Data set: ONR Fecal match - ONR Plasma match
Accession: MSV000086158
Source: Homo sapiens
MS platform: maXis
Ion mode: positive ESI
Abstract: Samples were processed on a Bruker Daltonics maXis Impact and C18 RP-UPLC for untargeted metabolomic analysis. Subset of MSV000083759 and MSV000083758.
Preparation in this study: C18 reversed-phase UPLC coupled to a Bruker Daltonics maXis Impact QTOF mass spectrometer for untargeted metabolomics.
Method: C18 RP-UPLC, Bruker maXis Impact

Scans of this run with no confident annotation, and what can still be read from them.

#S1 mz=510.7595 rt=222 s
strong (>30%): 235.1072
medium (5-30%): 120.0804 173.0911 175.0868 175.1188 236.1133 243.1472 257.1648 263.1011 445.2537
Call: Small ions: 173.0911 C7H13N2O3+, 120.0804 C8H10N+. Often a marker: 120.0804 (phenylalanine immonium); isomers are possible.

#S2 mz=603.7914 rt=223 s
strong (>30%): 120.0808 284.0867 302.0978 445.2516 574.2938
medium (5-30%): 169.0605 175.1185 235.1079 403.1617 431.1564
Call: Small ions: 169.0605 C7H9N2O3+, 120.0808 C8H10N+. Often a marker: 120.0808 (phenylalanine immonium); isomers are possible.

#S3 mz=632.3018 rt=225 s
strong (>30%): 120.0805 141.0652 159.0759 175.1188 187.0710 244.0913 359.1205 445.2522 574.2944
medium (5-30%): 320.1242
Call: Small ions: 159.0759 C6H11N2O3+, 141.0652 C6H9N2O2+, 120.0805 C8H10N+. Often a marker: 120.0805 (phenylalanine immonium); isomers are possible.

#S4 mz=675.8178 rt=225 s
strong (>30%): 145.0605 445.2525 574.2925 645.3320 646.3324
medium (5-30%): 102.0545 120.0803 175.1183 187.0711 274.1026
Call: Small ions: 145.0605 C5H9N2O3+, 120.0803 C8H10N+, 102.0545 C4H8NO2+. Often a marker: 120.0803 (phenylalanine immonium); isomers are possible.

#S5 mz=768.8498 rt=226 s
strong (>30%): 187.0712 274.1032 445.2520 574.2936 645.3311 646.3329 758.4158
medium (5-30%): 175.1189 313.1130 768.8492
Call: Unknown.

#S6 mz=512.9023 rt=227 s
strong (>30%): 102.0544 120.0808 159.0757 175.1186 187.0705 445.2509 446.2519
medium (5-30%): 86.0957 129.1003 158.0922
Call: Small ions: 159.0757 C6H11N2O3+, 120.0808 C8H10N+, 102.0544 C4H8NO2+. Often a marker: 120.0808 (phenylalanine immonium); isomers are possible.

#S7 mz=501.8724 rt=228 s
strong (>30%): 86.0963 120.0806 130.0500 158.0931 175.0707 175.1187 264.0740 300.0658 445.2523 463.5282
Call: Small ions: 130.0500 C5H8NO3+, 120.0806 C8H10N+, 86.0963 C5H12N+. Often a marker: 120.0806 (phenylalanine immonium), 86.0963 (leucine or isoleucine immonium); isomers are possible.

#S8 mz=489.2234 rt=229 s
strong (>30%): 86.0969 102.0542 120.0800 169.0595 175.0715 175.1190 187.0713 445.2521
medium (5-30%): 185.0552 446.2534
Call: Small ions: 120.0800 C8H10N+, 102.0542 C4H8NO2+, 86.0969 C5H12N+. Often a marker: 120.0800 (phenylalanine immonium), 86.0969 (leucine or isoleucine immonium); isomers are possible.

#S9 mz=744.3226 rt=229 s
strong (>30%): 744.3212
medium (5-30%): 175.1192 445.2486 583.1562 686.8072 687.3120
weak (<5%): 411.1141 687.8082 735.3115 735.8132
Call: No confident match or formula.

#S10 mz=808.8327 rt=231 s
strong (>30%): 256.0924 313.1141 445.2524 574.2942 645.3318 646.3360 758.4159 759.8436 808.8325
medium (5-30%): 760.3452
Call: Unassigned.

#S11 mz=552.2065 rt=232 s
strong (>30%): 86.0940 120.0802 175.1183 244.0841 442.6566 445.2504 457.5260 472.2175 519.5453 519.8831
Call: Small ions: 120.0802 C8H10N+. Often a marker: 120.0802 (phenylalanine immonium); isomers are possible.

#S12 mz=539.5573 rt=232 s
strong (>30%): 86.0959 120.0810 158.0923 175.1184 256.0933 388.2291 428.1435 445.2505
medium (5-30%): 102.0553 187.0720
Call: Small ions: 120.0810 C8H10N+, 102.0553 C4H8NO2+, 86.0959 C5H12N+. Often a marker: 120.0810 (phenylalanine immonium), 86.0959 (leucine or isoleucine immonium); isomers are possible.

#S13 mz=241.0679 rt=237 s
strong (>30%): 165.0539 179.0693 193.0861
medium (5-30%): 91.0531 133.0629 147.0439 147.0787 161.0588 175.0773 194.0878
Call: Unassigned.

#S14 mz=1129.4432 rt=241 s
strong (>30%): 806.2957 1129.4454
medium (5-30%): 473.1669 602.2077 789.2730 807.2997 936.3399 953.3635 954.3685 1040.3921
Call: Unknown.

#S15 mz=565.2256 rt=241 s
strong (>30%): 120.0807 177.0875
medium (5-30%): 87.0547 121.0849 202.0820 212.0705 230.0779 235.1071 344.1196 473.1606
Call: Small ions: 120.0807 C8H10N+, 87.0547 C3H7N2O+. Often a marker: 120.0807 (phenylalanine immonium); isomers are possible.

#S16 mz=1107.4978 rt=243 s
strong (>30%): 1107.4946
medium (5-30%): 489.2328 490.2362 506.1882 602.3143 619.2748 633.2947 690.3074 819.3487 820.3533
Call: Unknown.

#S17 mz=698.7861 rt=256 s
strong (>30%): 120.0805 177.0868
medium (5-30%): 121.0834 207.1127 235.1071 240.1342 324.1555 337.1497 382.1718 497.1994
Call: Small ions: 120.0805 C8H10N+. Often a marker: 120.0805 (phenylalanine immonium); isomers are possible.

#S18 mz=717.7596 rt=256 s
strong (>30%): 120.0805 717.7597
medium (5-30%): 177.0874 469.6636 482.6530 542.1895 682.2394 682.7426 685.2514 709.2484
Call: Small ions: 120.0805 C8H10N+. Often a marker: 120.0805 (phenylalanine immonium); isomers are possible.

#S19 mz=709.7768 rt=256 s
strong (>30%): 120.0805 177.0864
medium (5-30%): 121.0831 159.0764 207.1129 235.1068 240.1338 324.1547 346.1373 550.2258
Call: Small ions: 159.0764 C6H11N2O3+, 120.0805 C8H10N+. Often a marker: 120.0805 (phenylalanine immonium); isomers are possible.

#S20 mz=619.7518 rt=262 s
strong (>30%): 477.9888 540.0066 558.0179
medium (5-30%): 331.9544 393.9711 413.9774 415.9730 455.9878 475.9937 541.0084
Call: Reads as inorganic or metal-containing ion. (p = 0.80)

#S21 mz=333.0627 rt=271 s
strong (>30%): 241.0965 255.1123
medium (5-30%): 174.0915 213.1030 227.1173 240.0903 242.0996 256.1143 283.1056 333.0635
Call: Composition C12H14N4NaO4S+; not identified further. This ion alone may not settle the call. Much of the strong signal is not assigned to this ion.

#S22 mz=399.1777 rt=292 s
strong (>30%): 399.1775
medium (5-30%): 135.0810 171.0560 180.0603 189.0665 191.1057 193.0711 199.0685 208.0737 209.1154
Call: Fragments: 191.1057 C12H15O2+, 135.0810 C9H11O+. Composition C21H28NaO6+; not identified further.

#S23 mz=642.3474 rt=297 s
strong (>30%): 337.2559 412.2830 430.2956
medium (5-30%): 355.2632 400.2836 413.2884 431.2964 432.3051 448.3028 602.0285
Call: [M+H]+ of C32H51NO12; a weak lead is CC(CCC(=O)NCC(=O)O)C1CCC2C3C(O)CC4CC(OC5OC(C(=O)O)C(O)C(O)C5O)CCC4(C)C3CC(O)C12C or something close to it. Class: Steroids and steroid derivatives. (p = 0.52).
Chance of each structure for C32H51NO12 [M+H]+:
  CC(CCC(=O)NCC(=O)O)C1CCC2C3C(O)CC4CC(OC5OC(C(=O)O)C(O)C(O)C5O)CCC4(C)C3CC(O)C12C, p=18%
  CC(CCC(=O)NCC(=O)O)C1CCC2C3CCC4CC(OC5OC(C(=O)O)C(O)C(O)C5O)CC(O)C4(C)C3CC(O)C12C, p=8%
  CC(CCC(=O)NCC(=O)O)C1CCC2C3C(O)C(OC4OC(C(=O)O)C(O)C(O)C4O)C4CC(O)CCC4(C)C3CCC12C (in silico), p=3%
  not listed, p=71%

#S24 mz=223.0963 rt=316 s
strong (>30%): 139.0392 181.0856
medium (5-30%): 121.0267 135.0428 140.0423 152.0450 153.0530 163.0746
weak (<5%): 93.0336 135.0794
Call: Losses from the precursor: C2H2O to 181.0856, C2H4O2 to 163.0746. Best ion formula, uncertain: C12H15O4+. This spectrum alone may not be enough to confirm it. (p = 0.78).
Chance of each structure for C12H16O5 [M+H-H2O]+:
  CMPF, CCCc1oc(CCC(=O)O)c(C(=O)O)c1C, p=30%
  not listed, p=70%

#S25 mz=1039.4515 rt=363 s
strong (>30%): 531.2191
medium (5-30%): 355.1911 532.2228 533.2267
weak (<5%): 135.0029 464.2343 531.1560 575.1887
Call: Best ion formula, uncertain: C52H72NaO20+. This ion alone may not settle the call. Much of the strong signal is not assigned to this ion.

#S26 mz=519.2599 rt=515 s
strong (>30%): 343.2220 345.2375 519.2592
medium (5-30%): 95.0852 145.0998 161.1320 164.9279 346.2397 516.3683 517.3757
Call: Small ions: 161.1320 C12H17+, 95.0852 C7H11+.

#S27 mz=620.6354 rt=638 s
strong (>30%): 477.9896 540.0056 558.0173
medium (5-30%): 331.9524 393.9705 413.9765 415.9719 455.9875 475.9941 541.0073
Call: Reads as inorganic or metal-containing ion. (p = 0.80)

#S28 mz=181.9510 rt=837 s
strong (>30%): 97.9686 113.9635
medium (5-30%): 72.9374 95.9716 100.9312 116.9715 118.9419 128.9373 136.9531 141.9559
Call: Reads as inorganic or metal-containing ion. (p = 0.80)

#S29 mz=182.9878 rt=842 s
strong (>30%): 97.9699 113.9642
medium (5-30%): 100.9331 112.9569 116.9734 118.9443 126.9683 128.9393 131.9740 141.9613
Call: Reads as inorganic or metal-containing ion. (p = 0.80)
